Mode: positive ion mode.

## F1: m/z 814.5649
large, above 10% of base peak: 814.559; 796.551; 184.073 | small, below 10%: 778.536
Tentative composition C44H81NO10P+. Likely class: Glycerophospholipids. Confidence 0.83. RT = 3.8 min.
Peak formulas, by exact mass: 814.559 C44H81NO10P+ (precursor) | 796.551 C44H79NO9P+ loss of H2O | 778.536 C44H77NO8P+ loss of 2 H2O | 184.073 C5H15NO4P+

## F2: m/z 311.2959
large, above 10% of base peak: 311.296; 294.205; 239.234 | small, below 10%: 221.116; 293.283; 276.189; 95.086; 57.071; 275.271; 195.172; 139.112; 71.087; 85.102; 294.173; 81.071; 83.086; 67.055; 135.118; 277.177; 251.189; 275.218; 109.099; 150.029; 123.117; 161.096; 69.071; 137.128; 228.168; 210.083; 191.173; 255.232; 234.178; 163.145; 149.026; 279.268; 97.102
Precursor loses CH4O to 279.268, C4H8 to 255.232. Fragments with one fitting formula: 139.112 C9H15O+, 123.117 C9H15+, 97.102 C7H13+, 95.086 C7H11+, 83.086 C6H11+. RT = 3.9 min

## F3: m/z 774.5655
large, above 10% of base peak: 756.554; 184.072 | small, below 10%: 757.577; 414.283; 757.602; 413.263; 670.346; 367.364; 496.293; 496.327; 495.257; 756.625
Likely the lipid PC 34:2;O (C42H80NO9P, [M+H]+). Confidence 0.75. RT = 4.0 min.
Peak formulas, by exact mass: 756.554 C42H79NO8P+ loss of H2O | 184.072 C5H15NO4P+

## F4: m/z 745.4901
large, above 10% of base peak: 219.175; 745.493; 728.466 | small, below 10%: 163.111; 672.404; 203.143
Ranked ion formulas (unconfirmed): C49H65N2O4+, score 0.12. RT = 4.2 min

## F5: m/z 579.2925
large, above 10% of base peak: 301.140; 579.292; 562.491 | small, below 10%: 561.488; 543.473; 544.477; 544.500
The ion is C32H44NaO8+. This scan alone may not settle the call. Confidence 0.90. RT = 4.4 min.
Peak formulas, by exact mass: 579.292 C32H44NaO8+ (precursor) | 301.140 C16H22NaO4+

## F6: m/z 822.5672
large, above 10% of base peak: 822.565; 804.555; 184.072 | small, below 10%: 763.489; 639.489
Likely the lipid PC 38:6;O (C46H80NO9P, [M+H]+). Confidence 0.83. RT = 4.5 min.
Peak formulas, by exact mass: 822.565 C46H81NO9P+ (precursor) | 804.555 C46H79NO8P+ loss of H2O | 184.072 C5H15NO4P+

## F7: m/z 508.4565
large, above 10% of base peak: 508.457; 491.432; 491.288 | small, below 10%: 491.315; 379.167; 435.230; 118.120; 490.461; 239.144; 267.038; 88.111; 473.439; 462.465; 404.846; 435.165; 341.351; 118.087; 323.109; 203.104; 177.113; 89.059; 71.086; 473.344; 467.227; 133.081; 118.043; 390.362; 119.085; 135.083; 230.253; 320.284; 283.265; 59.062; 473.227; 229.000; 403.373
Ion C28H62NO6+, likely [M+NH4]+ of C28H58O6; structure open. This scan alone may not settle the call. Confidence 0.83. RT = 4.5 min.
Peak formulas, by exact mass: 508.457 C28H62NO6+ (precursor) | 491.432 C28H59O6+ loss of NH3
Structure candidates for C28H58O6 [M+NH4]+, most likely first: 2-[2-[2-[2-(2-octadecoxyethoxy)ethoxy]ethoxy]ethoxy]ethanol, CCCCCCCCCCCCCCCCCCOCCOCCOCCOCCOCCO: 44% | something else: 56%

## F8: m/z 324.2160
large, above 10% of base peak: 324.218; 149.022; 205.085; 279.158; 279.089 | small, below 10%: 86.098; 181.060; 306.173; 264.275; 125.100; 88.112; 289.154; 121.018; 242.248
Tentative composition C18H30NO4+. This scan alone may not settle the call. RT = 4.5 min

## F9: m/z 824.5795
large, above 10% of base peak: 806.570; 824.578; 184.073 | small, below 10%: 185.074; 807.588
A weak lead: PC 38:5;O, C46H82NO9P, [M+H]+. This scan alone may not settle the call. Confidence 0.68. RT = 4.6 min.
Peak formulas, by exact mass: 824.578 C46H83NO9P+ (precursor) | 806.570 C46H81NO8P+ loss of H2O | 184.073 C5H15NO4P+

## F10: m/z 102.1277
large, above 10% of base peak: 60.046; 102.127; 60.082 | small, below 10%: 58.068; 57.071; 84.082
Tentative composition C6H16N+. RT = 4.6 min

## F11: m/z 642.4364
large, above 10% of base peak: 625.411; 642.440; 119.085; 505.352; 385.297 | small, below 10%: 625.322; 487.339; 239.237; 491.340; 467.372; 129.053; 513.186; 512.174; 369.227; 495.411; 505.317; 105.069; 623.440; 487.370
Ranked ion formulas (unconfirmed): C38H60NO7+, score 0.88. Assuming C38H60NO7+: fragments: 625.411 C38H57O7+, 505.352 C30H49O6+, 487.339 C30H47O5+, 239.237 C16H31O+, 119.085 C9H11+. Precursor loses NH3 to 625.411. RT = 4.6 min

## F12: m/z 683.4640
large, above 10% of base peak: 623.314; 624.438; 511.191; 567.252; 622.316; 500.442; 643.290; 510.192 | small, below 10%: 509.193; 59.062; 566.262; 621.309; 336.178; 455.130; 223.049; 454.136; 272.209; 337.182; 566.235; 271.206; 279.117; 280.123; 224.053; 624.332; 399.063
Tentative composition C38H68O8P+. Another ion of the same compound would help confirm this. RT = 4.6 min

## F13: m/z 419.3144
large, above 10% of base peak: 419.315; 149.022; 275.162; 71.087; 127.148; 85.101 | small, below 10%: 293.176; 57.073; 167.034; 337.183; 147.119; 281.121; 148.120; 363.116; 215.173; 273.214; 223.045; 149.120; 363.097; 231.008; 217.149; 306.031
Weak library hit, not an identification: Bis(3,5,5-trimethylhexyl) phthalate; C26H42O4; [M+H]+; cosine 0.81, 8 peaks. Ranked ion formulas (unconfirmed): C26H43O4+, score 0.52. If right, neutral C26H42O4, [M+H]+. Assuming C26H43O4+: peaks explained: 275.162 C17H23O3+, 167.034 C8H7O4+, 149.022 C8H5O3+, 127.148 C9H19+, 85.101 C6H13+. RT = 4.6 min

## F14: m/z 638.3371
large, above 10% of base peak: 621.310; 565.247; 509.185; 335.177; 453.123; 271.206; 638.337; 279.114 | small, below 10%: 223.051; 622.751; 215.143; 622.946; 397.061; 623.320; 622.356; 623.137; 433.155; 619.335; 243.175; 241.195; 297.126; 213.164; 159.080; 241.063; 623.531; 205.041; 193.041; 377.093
Tentative composition C33H54NO7P2+. Confidence 0.59. RT = 4.7 min.
Peak formulas, by exact mass: 638.337 C33H54NO7P2+ (precursor) | 621.310 C33H51O7P2+ loss of NH3 | 565.247 C29H43O7P2+ loss of C4H11N | 509.185 C25H35O7P2+ | 453.123 C21H27O7P2+ | 397.061 C17H19O7P2+ | 279.114 C15H20O3P+ | 271.206 C19H27O+ | 223.051 C11H12O3P+ | 215.143 C15H19O+
Structure candidates for C33H50O7P2 [M+NH4]+, most likely first: CC(C)(C)c1ccc(OP2OCC3(CO2)COP(=O)(Oc2ccc(C(C)(C)C)cc2C(C)(C)C)OC3)c(C(C)(C)C)c1: 39% | something else: 61%

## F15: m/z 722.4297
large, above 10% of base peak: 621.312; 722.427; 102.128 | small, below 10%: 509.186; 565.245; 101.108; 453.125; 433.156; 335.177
Ranked ion formulas (unconfirmed): C35H64NO14+, score 0.11. RT = 4.7 min

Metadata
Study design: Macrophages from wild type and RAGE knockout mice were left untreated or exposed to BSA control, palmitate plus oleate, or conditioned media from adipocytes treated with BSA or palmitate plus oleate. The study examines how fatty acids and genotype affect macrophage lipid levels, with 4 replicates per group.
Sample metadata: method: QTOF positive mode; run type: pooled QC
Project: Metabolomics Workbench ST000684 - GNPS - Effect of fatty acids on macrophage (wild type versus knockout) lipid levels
